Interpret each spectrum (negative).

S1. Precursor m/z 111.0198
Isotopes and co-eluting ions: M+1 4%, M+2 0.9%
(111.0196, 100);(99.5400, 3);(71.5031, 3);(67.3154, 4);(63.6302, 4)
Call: Ion formula C4H3N2O2-; adduct and structure open. A better scan would help confirm this. RT = 1.8 min CE 35.

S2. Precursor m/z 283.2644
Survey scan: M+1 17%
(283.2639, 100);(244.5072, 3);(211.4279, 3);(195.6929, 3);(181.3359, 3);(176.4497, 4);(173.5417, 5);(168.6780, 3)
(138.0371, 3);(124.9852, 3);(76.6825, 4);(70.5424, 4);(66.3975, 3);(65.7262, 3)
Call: Ion formula probably C18H35O2-. A better scan would help confirm this. RT = 1.8 min CE 35.

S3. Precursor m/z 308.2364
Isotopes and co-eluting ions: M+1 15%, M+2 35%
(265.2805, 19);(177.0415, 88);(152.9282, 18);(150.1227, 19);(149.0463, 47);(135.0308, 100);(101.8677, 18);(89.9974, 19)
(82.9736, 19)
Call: No annotation. RT = 1.8 min CE 35.

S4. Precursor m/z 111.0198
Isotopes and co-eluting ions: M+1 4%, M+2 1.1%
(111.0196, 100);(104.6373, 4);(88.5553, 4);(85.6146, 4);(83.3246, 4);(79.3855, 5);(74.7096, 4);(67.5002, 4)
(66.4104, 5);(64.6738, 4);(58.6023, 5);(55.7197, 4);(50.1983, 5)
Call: Ion formula probably C4H3N2O2-. A better scan would help confirm this. RT = 1.9 min CE 35.

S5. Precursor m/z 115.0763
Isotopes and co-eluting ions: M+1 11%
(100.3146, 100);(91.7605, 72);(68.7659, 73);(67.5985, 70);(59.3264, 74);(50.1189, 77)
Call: Ion formula probably C6H11O2-. A better scan would help confirm this. Some main peaks are unassigned, so the spectrum may be mixed. RT = 1.9 min CE 35.

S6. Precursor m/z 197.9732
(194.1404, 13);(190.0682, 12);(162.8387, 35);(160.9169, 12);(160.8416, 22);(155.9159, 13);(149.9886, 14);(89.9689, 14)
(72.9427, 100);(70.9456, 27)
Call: Reads as inorganic or metal-containing ion. RT = 1.9 min CE 35.

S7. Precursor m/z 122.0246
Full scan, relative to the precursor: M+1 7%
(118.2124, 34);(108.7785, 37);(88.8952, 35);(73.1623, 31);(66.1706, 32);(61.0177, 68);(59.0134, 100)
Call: Ion formula C6H4NO2-; adduct and structure open. A better scan would help confirm this. Some main peaks are unassigned, so the spectrum may be mixed. RT = 1.9 min CE 35.

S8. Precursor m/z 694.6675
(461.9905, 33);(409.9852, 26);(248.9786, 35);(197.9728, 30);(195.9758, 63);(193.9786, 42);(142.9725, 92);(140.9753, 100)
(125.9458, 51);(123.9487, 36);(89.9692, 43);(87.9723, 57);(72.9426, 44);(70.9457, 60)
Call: Reads as inorganic or metal-containing ion. The spectrum may be mixed. RT = 2.0 min CE 35.

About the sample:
Species: Vibrio cholerae
Instrument: Thermo Fusion Orbitrap
Sample metadata: strain: N16961 background; material: bacterial cells; method: hilic neg; factor: mutanat; sample source: Bacterial origin
Title: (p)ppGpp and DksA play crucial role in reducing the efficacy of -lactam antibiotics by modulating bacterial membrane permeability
